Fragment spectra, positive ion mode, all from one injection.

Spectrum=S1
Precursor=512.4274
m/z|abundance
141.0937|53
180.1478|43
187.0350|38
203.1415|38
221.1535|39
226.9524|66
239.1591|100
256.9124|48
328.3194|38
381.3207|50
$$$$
No formula scored well. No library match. Elutes at 8.8 min.

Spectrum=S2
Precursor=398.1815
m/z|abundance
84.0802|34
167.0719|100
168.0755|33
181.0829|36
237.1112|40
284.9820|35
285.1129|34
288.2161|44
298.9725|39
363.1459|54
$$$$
Losses from the precursor: H2O + NH3 to 363.1459. Small ions: 84.0802 C5H10N+. Possible markers: 84.0802 (lysine or pipecolate immonium). No formula scored well. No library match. Elutes at 2.2 min.

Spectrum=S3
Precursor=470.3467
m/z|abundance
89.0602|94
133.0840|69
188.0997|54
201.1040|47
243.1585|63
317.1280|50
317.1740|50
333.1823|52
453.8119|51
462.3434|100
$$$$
Tentative composition C26H48NO6+. Much of the strong signal is not assigned to this ion. Elutes at 7.1 min.

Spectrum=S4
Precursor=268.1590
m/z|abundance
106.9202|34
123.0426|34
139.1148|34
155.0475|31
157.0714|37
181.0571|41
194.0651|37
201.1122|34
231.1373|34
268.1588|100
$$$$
Losses from the precursor: C5H7NO3 to 139.1148. No formula scored well. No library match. Elutes at 3.0 min.

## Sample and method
Species: Homo sapiens
Acquired on: maXis
Material: skin swab, Foot
Time: week 8
Method: C18 positive ESI, maXis Q-TOF
Treatment: personal products resumed
Clinical group: healthy
Study: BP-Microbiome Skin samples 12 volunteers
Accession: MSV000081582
